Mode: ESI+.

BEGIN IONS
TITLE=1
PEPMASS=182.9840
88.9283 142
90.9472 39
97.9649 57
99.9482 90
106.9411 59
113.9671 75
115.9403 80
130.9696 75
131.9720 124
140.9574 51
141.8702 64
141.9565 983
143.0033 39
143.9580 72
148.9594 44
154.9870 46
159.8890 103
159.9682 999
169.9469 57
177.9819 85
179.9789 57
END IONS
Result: Likely inorganic or metal-containing ion. RT 18 s.

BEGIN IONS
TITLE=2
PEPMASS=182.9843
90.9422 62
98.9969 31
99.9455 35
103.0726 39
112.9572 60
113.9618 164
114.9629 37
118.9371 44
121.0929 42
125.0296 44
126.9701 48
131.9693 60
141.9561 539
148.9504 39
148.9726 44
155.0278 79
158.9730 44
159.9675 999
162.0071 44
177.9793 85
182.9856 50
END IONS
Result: Likely inorganic or metal-containing ion. RT 19 s.

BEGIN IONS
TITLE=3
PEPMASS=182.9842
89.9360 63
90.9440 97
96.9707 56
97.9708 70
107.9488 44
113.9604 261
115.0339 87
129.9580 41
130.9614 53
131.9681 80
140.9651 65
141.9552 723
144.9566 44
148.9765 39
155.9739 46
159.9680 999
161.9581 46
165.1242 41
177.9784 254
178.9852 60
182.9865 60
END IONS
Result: Likely inorganic or metal-containing ion. RT 20 s.

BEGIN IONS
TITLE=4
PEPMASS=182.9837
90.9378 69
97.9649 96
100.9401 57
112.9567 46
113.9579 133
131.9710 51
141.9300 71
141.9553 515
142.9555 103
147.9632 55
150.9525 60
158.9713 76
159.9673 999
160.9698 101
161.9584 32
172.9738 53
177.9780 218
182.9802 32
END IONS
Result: Likely inorganic or metal-containing ion. RT 23 s.

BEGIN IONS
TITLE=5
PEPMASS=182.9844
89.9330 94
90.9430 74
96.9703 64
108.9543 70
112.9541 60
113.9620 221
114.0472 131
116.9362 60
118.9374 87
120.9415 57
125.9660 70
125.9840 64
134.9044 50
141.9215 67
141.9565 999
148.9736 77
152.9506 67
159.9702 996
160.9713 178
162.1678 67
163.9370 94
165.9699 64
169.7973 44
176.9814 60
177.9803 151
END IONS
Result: Likely inorganic or metal-containing ion. RT 50 s.

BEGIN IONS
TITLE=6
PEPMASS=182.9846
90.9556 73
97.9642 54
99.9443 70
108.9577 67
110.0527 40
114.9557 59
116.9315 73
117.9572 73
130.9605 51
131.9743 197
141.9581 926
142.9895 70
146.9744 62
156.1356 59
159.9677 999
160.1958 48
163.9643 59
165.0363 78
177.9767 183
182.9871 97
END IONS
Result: Likely inorganic or metal-containing ion. RT 52 s.

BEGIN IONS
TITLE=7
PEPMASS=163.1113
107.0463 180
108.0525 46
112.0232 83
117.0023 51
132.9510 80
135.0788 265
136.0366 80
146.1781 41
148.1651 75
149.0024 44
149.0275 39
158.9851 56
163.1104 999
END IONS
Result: Ion formula C11H15O+; adduct and structure open. A better scan would help confirm this. RT 254 s.

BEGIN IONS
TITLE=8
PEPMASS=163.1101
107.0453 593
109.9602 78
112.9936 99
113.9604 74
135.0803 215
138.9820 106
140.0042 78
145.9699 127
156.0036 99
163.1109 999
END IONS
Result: Ion formula C11H15O+; adduct and structure open. A better scan would help confirm this. RT 255 s.

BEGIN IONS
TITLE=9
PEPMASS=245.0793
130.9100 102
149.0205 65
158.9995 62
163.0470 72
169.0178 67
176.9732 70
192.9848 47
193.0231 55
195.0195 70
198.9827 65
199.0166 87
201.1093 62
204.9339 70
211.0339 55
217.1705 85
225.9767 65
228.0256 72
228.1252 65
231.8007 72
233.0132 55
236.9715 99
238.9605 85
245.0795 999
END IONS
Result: Ion formula C12H14NaO4+; adduct and structure open. This ion alone may not settle the call. RT 296 s.

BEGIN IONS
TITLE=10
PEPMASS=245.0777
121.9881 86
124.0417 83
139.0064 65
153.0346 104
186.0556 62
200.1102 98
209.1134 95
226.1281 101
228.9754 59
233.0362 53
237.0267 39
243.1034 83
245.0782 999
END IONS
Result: Best ion formula, uncertain: C12H14NaO4+. This ion alone may not settle the call. RT 300 s.

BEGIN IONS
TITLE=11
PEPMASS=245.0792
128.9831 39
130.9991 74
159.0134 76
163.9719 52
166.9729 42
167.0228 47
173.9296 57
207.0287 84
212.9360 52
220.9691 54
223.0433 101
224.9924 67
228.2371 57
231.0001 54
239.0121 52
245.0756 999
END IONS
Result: Best ion formula, uncertain: C12H14NaO4+. This ion alone may not settle the call. RT 303 s.

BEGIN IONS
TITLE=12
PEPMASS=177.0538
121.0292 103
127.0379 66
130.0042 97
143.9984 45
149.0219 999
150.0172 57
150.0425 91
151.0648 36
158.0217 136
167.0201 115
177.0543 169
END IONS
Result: Ion formula C10H9O3+; adduct and structure open. A better scan would help confirm this. RT 306 s.
Chance of each structure: Dimethyl phthalate, COC(=O)c1ccccc1C(=O)OC as [M+H-H2O]+ (0.21) | 1a-methyl-7aH-oxireno[2,3-b]chromen-7-one, CC12Oc3ccccc3C(=O)C1O2 as [M+H]+ (0.04) | not listed (0.75)
Peak formulas, by exact mass: m/z 177.0543 C10H9O3+ precursor | m/z 149.0219 C8H5O3+ (C2H4 lost) | m/z 127.0379 C6H7O3+ (C4H2 lost) | m/z 121.0292 C7H5O2+ (C3H4O lost)

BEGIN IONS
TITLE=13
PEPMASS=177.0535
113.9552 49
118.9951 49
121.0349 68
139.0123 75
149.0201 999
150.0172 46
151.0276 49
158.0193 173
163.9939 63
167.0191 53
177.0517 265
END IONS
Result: Ion formula C10H9O3+; adduct and structure open. A better scan would help confirm this. Much of the strong signal is not assigned to this ion. RT 306 s.

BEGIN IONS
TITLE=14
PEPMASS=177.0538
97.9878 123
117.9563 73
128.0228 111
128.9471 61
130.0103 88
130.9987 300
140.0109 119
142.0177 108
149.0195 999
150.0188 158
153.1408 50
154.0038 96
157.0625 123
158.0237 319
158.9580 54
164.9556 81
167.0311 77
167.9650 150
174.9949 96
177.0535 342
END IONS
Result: Ion formula C10H9O3+; adduct and structure open. A better scan would help confirm this. Much of the strong signal is not assigned to this ion. RT 308 s.

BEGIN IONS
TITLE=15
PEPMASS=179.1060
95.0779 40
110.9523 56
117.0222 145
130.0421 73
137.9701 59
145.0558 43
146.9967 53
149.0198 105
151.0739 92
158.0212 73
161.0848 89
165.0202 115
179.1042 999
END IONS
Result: Best ion formula, uncertain: C11H15O2+. A better scan would help confirm this. RT 311 s.

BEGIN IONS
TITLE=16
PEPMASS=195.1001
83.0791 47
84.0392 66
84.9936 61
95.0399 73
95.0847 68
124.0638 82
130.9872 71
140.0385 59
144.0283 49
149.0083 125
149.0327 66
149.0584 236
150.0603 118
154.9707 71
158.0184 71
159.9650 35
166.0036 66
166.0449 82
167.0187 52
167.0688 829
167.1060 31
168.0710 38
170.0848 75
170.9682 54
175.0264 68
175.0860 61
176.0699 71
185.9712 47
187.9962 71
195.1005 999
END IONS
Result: Ion C11H15O3+, likely [M+H]+ of C11H14O3; structure open. A better scan would help confirm this. RT 354 s.
Chance of each structure for C11H14O3 [M+H]+: Butyl paraben, CCCCOC(=O)c1ccc(O)cc1 (0.21) | not listed (0.79)
Peak formulas, by exact mass: m/z 195.1005 C11H15O3+ precursor | m/z 167.0688 C9H11O3+ (C2H4 lost) | m/z 149.0584 C9H9O2+ (C2H6O lost) | m/z 95.0847 C7H11+

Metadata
Acquired on: maXis 4G
Sample metadata: run type: blank
Study: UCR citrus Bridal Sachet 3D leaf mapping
Keywords: citrus, orange, HLB, greening, leaf
